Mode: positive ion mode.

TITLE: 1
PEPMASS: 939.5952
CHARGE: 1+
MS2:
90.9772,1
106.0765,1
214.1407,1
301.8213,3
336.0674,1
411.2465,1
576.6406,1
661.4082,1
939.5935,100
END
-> Tentative composition C56H84NaO10+. This ion alone may not settle the call. Observed at 6.7 min. Collision energy 25.

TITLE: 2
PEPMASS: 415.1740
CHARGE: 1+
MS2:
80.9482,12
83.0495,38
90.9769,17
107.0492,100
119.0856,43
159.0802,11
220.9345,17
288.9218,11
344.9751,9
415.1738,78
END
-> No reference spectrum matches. No formula scored well. Fragments with one fitting formula: 159.0802 C11H11O+, 119.0856 C9H11+, 107.0492 C7H7O+, 83.0495 C5H7O+. Observed at 6.6 min. Collision energy 25.

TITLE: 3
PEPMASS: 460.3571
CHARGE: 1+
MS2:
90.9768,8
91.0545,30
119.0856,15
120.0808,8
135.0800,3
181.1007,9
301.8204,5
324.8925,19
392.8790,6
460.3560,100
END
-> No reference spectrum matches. No formula scored well. Fragments with one fitting formula: 120.0808 C8H10N+, 119.0856 C9H11+, 91.0545 C7H7+. Observed at 6.5 min. Collision energy 25.

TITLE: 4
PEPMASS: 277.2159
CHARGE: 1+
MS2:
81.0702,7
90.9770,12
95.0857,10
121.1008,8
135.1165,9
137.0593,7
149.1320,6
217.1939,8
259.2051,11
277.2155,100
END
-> The ion is C18H29O2+. (p = 1.00). Observed at 6.6 min. Collision energy 25.
Peak formulas, by exact mass: 277.2155: C18H29O2+ precursor; 259.2051: C18H27O+ loss of H2O; 149.1320: C11H17+ loss of C7H12O2; 137.0593: C8H9O2+ loss of C10H20; 135.1165: C10H15+ loss of C8H14O2; 121.1008: C9H13+ loss of C9H16O2; 95.0857: C7H11+ loss of C11H18O2; 81.0702: C6H9+ loss of C12H20O2

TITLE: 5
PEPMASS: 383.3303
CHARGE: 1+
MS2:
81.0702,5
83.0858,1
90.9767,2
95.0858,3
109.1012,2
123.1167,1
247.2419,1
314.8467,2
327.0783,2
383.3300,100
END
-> The ion is C27H43O+. A better scan would help confirm this. (p = 0.98). Observed at 6.9 min. Collision energy 25.
Peak formulas, by exact mass: 383.3300: C27H43O+ precursor; 247.2419: C18H31+ loss of C9H12O; 123.1167: C9H15+; 109.1012: C8H13+; 95.0858: C7H11+; 83.0858: C6H11+; 81.0702: C6H9+
Possible structures (probability): 3,5-cholestadien-7-one, CC(C)CCCC(C)C1CCC2C3C(=O)C=C4C=CCCC4(C)C3CCC12C as [M+H]+, p=0.25; Cholest-4,6-Dien-3-One, CC(C)CCCC(C)C1CCC2C3C=CC4=CC(=O)CCC4(C)C3CCC12C as [M+H]+, p=0.20; CC(C)CCCC(C)C1CCC2C3C(C=O)=C4C=CCCC4(C)C3CCC12C as [M+H]+, p=0.04; 7-Oxocholesterol, CC(C)CCCC(C)C1CCC2C3C(=O)C=C4CC(O)CCC4(C)C3CCC12C as [M+H-H2O]+, p=0.03; none of these, p=0.48

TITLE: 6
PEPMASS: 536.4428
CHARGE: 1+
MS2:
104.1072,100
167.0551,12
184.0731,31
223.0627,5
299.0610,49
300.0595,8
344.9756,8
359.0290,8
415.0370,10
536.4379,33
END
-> C29H63NO5P+; most likely C29H62NO5P as [M+H]+. No structure assigned. Class: Glycerophospholipids. (p = 0.83). Observed at 6.6 min. Collision energy 25.
Peak formulas, by exact mass: 536.4379: C29H63NO5P+ precursor; 184.0731: C5H15NO4P+; 104.1072: C5H14NO+
Possible structures for C29H62NO5P [M+H]+ (probability): CCCCCCCCCCCCCCCCCCCCCCC(O)COP(=O)([O-])OCC[N+](C)(C)C (in silico), p=0.06; CCCCCCCCCCCCCCCCCCCCC(COP(=O)([O-])OCC[N+](C)(C)C)OCC (in silico), p=0.04; none of these, p=0.90

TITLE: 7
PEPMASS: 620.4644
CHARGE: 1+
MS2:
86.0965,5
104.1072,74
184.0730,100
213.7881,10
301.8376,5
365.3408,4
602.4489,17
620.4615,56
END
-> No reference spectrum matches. Tentative formulas, best first: C33H67NO7P+ (54% of fragment height). If right, neutral C33H66NO7P, [M+H]+. Under C33H67NO7P+: peaks explained: 365.3408 C24H45O2+, 184.0730 C5H15NO4P+, 104.1072 C5H14NO+, 86.0965 C5H12N+. Observed at 6.8 min. Collision energy 25.

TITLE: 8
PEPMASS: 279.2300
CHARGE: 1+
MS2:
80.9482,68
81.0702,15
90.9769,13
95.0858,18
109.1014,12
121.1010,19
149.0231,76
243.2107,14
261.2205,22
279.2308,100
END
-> The ion is C18H31O2+. Observed at 6.7 min. Collision energy 25.

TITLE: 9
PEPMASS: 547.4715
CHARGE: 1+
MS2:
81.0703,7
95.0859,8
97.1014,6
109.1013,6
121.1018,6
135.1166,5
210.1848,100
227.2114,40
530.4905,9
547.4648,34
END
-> The ion is C35H63O4+. A better scan would help confirm this. Much of the strong signal is not assigned to this ion. The spectrum may be mixed. Observed at 6.9 min. Collision energy 25.

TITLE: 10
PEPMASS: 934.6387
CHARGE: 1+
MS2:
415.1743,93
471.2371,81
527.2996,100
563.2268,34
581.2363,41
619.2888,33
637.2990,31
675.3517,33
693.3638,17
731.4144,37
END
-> [M+NH4]+ of C56H84O10; best candidate, uncertain: CC(C)(C)c1cc(CCC(=O)OCC(CO)(COC(=O)CCc2cc(C(C)(C)C)c(O)c(C(C)(C)C)c2)COC(=O)CCc2cc(C(C)(C)C)c(O)c(C(C)(C)C)c2)cc(C(C)(C)C)c1O. (p = 0.70). Observed at 6.6 min. Collision energy 25.
Peak formulas, by exact mass: 693.3638: C40H53O10+; 527.2996: C31H43O7+; 471.2371: C27H35O7+; 415.1743: C23H27O7+
Possible structures for C56H84O10 [M+NH4]+ (probability): CC(C)(C)c1cc(CCC(=O)OCC(CO)(COC(=O)CCc2cc(C(C)(C)C)c(O)c(C(C)(C)C)c2)COC(=O)CCc2cc(C(C)(C)C)c(O)c(C(C)(C)C)c2)cc(C(C)(C)C)c1O, p=0.70; none of these, p=0.30

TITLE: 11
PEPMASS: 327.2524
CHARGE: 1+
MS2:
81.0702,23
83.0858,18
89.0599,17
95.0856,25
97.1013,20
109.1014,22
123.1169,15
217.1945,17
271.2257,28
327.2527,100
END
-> The ion is C19H35O4+. (p = 0.98). Observed at 6.9 min. Collision energy 25.
Peak formulas, by exact mass: 327.2527: C19H35O4+ precursor; 217.1945: C16H25+ loss of C3H10O4; 123.1169: C9H15+; 109.1014: C8H13+; 97.1013: C7H13+; 95.0856: C7H11+; 83.0858: C6H11+; 81.0702: C6H9+

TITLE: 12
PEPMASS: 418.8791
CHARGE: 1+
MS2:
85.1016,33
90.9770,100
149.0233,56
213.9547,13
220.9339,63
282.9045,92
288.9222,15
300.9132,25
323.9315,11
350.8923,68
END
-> Reads as inorganic or metal-containing ion. (p = 0.80). Observed at 6.7 min. Collision energy 25.

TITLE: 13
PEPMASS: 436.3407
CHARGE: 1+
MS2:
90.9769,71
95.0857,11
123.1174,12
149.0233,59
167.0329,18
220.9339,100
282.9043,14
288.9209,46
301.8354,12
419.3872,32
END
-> The ion is C26H46NO4+. This ion alone may not settle the call. Much of the strong signal is not assigned to this ion. Observed at 6.5 min. Collision energy 25.

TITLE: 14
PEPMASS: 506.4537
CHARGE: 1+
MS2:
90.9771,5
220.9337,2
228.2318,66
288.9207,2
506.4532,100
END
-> Tentative composition C30H61NNaO3+. This ion alone may not settle the call. (p = 0.82). Observed at 6.6 min. Collision energy 25.
Peak formulas, by exact mass: 506.4532: C30H61NNaO3+ precursor; 228.2318: C14H30NO+

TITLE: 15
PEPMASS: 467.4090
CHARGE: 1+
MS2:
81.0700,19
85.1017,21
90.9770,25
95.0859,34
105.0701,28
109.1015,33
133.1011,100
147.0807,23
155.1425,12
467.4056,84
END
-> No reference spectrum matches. Tentative formulas, best first: C29H55O4+ (69% of fragment height). Under C29H55O4+: fragment formulas: 155.1425 C10H19O+, 147.0807 C10H11O+, 133.1011 C10H13+, 109.1015 C8H13+, 105.0701 C8H9+, 95.0859 C7H11+, 85.1017 C6H13+, 81.0700 C6H9+. The spectrum may be mixed. Observed at 6.8 min. Collision energy 25.

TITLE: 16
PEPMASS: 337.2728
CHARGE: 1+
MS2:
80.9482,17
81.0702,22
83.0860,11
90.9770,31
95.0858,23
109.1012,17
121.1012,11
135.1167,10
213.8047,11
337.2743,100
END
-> The ion is C21H37O3+. Possibly formed in the source. (p = 1.00) The spectrum may be mixed. Observed at 6.8 min. Collision energy 25.
Peak formulas, by exact mass: 337.2743: C21H37O3+ precursor; 135.1167: C10H15+; 121.1012: C9H13+; 109.1012: C8H13+; 95.0858: C7H11+; 83.0860: C6H11+; 81.0702: C6H9+

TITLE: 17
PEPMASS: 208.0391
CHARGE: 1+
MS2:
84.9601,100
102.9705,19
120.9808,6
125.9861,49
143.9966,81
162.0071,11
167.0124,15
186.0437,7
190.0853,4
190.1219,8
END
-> Probably not a sample metabolite as such: calcium adduct ion, CaC7H10N3O2+. (p = 0.80). Observed at 6.7 min. Collision energy 25.

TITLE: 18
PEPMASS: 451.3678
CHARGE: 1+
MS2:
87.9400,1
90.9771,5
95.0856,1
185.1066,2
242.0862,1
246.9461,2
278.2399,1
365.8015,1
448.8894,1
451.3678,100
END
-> Tentative composition C30H47N2O+. A better scan would help confirm this. Observed at 6.6 min. Collision energy 25.

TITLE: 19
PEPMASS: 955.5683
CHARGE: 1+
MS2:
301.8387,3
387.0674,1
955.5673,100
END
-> Tentative composition C56H84KO10+. This ion alone may not settle the call. Observed at 6.7 min. Collision energy 25.

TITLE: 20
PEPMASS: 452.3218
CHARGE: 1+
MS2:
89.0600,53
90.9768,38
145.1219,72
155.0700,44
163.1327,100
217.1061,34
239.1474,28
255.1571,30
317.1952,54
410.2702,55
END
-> The ion is C22H46NO8+. The spectrum may be mixed. Observed at 6.5 min. Collision energy 25.

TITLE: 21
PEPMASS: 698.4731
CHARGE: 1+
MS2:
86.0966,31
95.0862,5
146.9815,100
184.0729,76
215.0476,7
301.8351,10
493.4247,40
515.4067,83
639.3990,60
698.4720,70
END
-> Probably PC 28:1, C36H70NO8P, as [M+Na]+. (p = 0.84). Observed at 6.7 min. Collision energy 25.
Peak formulas, by exact mass: 698.4720: C36H70NNaO8P+ precursor; 639.3990: C33H61NaO8P+ loss of C3H9N; 515.4067: C31H56NaO4+ loss of C5H14NO4P; 493.4247: C31H57O4+; 146.9815: C2H5NaO4P+; 95.0862: C7H11+; 86.0966: C5H12N+

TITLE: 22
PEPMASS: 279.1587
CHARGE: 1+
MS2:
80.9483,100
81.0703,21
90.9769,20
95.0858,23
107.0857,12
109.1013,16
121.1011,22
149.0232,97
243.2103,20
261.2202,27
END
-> The ion is C16H23O4+. (p = 0.96) The spectrum may be mixed. Observed at 6.5 min. Collision energy 25.
Peak formulas, by exact mass: 149.0232: C8H5O3+ loss of C8H18O; 121.1011: C9H13+ loss of C7H10O4; 109.1013: C8H13+ loss of C8H10O4; 107.0857: C8H11+ loss of C8H12O4; 95.0858: C7H11+ loss of C9H12O4; 81.0703: C6H9+ loss of C10H14O4

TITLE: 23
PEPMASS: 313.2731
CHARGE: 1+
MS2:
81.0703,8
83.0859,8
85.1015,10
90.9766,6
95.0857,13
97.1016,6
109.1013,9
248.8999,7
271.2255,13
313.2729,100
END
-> Probably MG 16:0, C19H38O4, as [M+H-H2O]+. (p = 0.71). Observed at 6.7 min. Collision energy 25.
Peak formulas, by exact mass: 313.2729: C19H37O3+ precursor; 109.1013: C8H13+; 97.1016: C7H13+; 95.0857: C7H11+; 85.1015: C6H13+; 83.0859: C6H11+; 81.0703: C6H9+

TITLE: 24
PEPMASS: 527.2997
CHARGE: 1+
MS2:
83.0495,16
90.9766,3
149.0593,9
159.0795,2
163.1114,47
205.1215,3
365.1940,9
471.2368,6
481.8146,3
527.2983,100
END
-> C31H43O7+; most likely C31H42O7 as [M+H]+. No structure assigned. (p = 0.83). Observed at 6.6 min. Collision energy 25.
Peak formulas, by exact mass: 527.2983: C31H43O7+ precursor; 471.2368: C27H35O7+ loss of C4H8; 205.1215: C13H17O2+; 163.1114: C11H15O+; 149.0593: C9H9O2+; 83.0495: C5H7O+
Possible structures (probability): CC(C)(C)c1cc(CCC(=O)OCC2(COC(=O)CCc3ccc(O)c(C(C)(C)C)c3)COC2)ccc1O as [M+H]+ (in silico), p=0.17; CC(C)(C)c1cc(CCC(=O)OCC(CO)(CO)COC(=O)CCc2ccc(O)c(C(C)(C)C)c2)ccc1O as [M+H-H2O]+, p=0.10; none of these, p=0.73

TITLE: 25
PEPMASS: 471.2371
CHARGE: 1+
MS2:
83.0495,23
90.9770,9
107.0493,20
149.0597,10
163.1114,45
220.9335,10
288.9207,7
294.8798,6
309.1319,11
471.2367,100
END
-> C27H35O7+; most likely C27H34O7 as [M+H]+. No structure assigned. A better scan would help confirm this. (p = 0.71). Observed at 6.6 min. Collision energy 25.
Peak formulas, by exact mass: 471.2367: C27H35O7+ precursor; 163.1114: C11H15O+; 149.0597: C9H9O2+; 107.0493: C7H7O+; 83.0495: C5H7O+
Possible structures for C27H34O7 [M+H]+ (probability): CC(C)(C)c1cc(CCC(=O)OCC2(COC(=O)CCc3ccc(O)cc3)COC2)ccc1O (in silico), p=0.16; none of these, p=0.84

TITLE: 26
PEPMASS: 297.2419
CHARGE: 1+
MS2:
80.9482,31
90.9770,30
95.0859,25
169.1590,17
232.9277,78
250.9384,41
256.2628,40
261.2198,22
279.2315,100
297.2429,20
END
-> The ion is C18H33O3+. Observed at 6.9 min. Collision energy 25.

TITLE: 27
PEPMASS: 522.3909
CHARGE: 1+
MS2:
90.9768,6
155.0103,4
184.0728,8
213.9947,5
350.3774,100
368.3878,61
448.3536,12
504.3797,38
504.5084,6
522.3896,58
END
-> Tentatively the lipid LPE O-22:1 (C27H56NO6P, [M+H]+). (p = 0.89). Observed at 6.9 min. Collision energy 25.
Peak formulas, by exact mass: 522.3896: C27H57NO6P+ precursor; 368.3878: C24H50NO+ loss of C3H7O5P; 350.3774: C24H48N+ loss of C3H9O6P; 184.0728: C5H15NO4P+; 155.0103: C3H8O5P+

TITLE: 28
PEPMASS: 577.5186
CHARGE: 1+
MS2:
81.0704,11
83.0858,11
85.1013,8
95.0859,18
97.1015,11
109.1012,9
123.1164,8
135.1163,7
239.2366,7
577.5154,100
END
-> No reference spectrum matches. No formula scored well. Fragments with one fitting formula: 123.1164 C9H15+, 109.1012 C8H13+, 97.1015 C7H13+, 95.0859 C7H11+, 85.1013 C6H13+, 83.0858 C6H11+, 81.0704 C6H9+. Observed at 6.9 min. Collision energy 25.

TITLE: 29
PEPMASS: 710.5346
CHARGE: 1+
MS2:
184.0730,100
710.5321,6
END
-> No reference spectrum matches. Tentative formulas, best first: C44H72NO6+ (100% of fragment height). Observed at 6.8 min. Collision energy 25.

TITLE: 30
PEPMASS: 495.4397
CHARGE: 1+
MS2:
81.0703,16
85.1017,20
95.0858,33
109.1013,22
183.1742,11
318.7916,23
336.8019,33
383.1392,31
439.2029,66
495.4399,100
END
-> Tentative composition C31H59O4+. The call may need more than this one scan. Observed at 6.7 min. Collision energy 25.

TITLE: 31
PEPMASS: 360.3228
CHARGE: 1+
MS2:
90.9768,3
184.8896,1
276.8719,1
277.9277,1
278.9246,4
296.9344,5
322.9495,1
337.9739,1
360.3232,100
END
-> The ion is C22H43NNaO+. This ion alone may not settle the call. Observed at 6.6 min. Collision energy 25.

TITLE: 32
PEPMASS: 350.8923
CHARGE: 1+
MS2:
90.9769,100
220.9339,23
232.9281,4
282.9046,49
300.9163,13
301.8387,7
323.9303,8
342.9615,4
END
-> Reads as inorganic or metal-containing ion. (p = 0.80). Observed at 6.6 min. Collision energy 25.

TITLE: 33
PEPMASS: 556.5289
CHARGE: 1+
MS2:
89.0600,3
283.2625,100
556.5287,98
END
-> Tentative composition C34H70NO4+. The call may need more than this one scan. (p = 0.60). Observed at 6.9 min. Collision energy 25.
Peak formulas, by exact mass: 556.5287: C34H70NO4+ precursor; 283.2625: C18H35O2+

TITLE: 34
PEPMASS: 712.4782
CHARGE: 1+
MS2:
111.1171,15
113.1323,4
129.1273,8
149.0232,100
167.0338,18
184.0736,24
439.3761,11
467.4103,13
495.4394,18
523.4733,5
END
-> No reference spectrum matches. No formula scored well. Fragments with one fitting formula: 129.1273 C8H17O+, 111.1171 C8H15+. Observed at 6.7 min. Collision energy 25.

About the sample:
Sample origin: Homo sapiens
Mass spectrometer: ABI Sciex 6600 TripleTOF
Strain: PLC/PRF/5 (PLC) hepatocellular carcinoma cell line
Genotype: circLARP2 knockout
Material: Cultured cells
Sample: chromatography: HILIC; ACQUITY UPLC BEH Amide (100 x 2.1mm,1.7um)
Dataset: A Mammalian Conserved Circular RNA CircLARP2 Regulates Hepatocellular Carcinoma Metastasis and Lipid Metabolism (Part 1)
